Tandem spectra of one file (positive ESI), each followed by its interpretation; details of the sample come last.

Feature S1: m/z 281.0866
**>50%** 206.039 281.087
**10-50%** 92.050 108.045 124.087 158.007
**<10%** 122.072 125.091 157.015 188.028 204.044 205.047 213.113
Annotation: No formula scored well. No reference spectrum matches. RT = 5.0 min

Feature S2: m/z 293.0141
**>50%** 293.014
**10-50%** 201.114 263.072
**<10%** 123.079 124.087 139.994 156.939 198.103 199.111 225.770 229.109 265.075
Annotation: The ion is C9H10N4NaO2S2+. Another ion of the same compound would help confirm this. RT = 5.0 min

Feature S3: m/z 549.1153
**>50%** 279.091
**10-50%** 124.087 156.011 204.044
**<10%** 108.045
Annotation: No formula scored well. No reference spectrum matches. RT = 5.1 min

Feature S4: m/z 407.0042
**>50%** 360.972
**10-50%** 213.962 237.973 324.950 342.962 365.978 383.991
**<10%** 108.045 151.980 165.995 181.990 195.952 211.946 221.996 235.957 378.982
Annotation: Likely inorganic or metal-containing ion. Confidence 0.80. RT = 5.1 min

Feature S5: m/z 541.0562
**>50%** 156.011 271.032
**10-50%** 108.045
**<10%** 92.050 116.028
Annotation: The ion at 271.032 would be the monomer if this is a proton-bound dimer. No formula scored well. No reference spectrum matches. RT = 5.1 min

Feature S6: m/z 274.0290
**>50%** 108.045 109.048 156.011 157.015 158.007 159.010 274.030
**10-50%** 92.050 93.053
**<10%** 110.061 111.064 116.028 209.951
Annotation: No formula scored well. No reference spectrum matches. RT = 5.1 min

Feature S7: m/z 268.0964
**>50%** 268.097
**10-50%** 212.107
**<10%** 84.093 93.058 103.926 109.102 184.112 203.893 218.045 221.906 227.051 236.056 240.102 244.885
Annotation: The ion is C16H14NO3+. Confidence 0.92. RT = 5.1 min.
Annotated peaks: 184.112 C13H14N+; 212.107 C14H14NO+; 240.102 C15H14NO2+; 268.097 C16H14NO3+ (precursor)
Ranked candidates for C16H15NO4 [M+H-H2O]+: Coumarin 343, O=C(O)c1cc2cc3c4c(c2oc1=O)CCCN4CCC3: 0.30; something else: 0.70

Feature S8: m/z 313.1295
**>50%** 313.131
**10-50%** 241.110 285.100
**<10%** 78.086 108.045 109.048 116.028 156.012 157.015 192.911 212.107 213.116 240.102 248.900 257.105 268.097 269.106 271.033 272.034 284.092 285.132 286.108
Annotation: Neutral losses: C2H4 to 285.100. No formula scored well. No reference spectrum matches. RT = 5.2 min

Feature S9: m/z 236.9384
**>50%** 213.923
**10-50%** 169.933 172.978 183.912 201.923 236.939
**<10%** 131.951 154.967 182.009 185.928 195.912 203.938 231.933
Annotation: Likely inorganic or metal-containing ion. Confidence 0.80. RT = 5.3 min

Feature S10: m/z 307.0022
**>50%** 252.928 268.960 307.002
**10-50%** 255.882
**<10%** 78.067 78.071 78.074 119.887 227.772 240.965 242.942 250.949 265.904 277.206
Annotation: The ion is C10H9ClN4NaO2S+. Another ion of the same compound would help confirm this. Some main peaks are unassigned, so the spectrum may be mixed. RT = 5.5 min

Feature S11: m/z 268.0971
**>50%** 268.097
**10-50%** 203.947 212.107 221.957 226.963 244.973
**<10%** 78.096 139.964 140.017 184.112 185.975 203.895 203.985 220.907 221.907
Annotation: Probably not a sample metabolite as such: iron adduct ion, FeC10H23NO2Na+. Confidence 0.50. RT = 5.5 min

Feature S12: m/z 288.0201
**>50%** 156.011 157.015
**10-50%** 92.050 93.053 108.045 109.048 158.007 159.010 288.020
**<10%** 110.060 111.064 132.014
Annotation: The ion is C10H11ClN3O3S+. Confidence 0.94. RT = 5.6 min.
Annotated peaks: 92.050 C6H6N+; 108.045 C6H6NO+; 156.011 C6H6NO2S+; 159.010 C4H5N3O2S+•; 288.020 C10H11ClN3O3S+ (precursor)

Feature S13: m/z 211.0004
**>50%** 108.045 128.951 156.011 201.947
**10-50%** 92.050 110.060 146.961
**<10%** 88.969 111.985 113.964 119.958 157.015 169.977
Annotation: No formula scored well. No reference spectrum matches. RT = 5.6 min

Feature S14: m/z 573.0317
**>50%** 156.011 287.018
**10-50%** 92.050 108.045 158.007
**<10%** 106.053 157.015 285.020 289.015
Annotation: The ion at 287.018 would be the monomer if this is a proton-bound dimer. No formula scored well. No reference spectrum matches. RT = 5.6 min

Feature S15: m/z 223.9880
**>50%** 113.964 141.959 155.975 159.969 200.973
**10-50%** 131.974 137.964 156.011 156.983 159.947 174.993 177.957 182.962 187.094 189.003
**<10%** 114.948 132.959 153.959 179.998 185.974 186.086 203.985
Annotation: Likely inorganic or metal-containing ion. Confidence 0.80. RT = 5.6 min

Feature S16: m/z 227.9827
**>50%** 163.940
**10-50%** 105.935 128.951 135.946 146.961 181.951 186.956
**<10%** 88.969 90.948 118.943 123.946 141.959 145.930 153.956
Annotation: Likely inorganic or metal-containing ion. Confidence 0.80. RT = 5.6 min

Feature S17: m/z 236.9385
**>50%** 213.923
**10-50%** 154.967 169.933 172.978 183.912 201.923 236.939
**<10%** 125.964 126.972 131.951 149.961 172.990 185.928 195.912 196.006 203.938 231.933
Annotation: Likely inorganic or metal-containing ion. Confidence 0.80. RT = 6.0 min

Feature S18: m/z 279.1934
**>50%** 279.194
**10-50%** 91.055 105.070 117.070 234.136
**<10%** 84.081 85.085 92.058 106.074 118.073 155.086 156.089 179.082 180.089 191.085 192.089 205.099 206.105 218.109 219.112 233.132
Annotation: Tentative composition C20H24N+. What was isolated is the M+1 isotope of that ion. RT = 6.1 min

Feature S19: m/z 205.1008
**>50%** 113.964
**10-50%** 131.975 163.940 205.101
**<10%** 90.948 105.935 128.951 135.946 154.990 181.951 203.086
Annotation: The ion is C16H13+. May be an in-source fragment. Some main peaks are unassigned, so the spectrum may be mixed. RT = 6.2 min

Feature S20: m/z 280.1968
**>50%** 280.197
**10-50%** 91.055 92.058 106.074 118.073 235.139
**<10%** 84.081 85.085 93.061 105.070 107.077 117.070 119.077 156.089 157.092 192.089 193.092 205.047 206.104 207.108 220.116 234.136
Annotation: Neutral losses: C2H7N to 235.139. No formula scored well. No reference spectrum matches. RT = 6.2 min

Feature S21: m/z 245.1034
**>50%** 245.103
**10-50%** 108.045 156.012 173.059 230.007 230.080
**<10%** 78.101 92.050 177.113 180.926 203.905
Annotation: No formula scored well. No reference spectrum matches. RT = 6.3 min

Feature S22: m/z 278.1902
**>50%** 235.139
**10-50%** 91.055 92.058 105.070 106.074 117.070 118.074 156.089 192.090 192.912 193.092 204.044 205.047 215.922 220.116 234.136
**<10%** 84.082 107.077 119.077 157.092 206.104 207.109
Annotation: Tentative composition C20H24N+. Some main peaks are unassigned, so the spectrum may be mixed. RT = 6.4 min

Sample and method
MS platform: Q Exactive
Sample metadata: run type: pooled QC
Study: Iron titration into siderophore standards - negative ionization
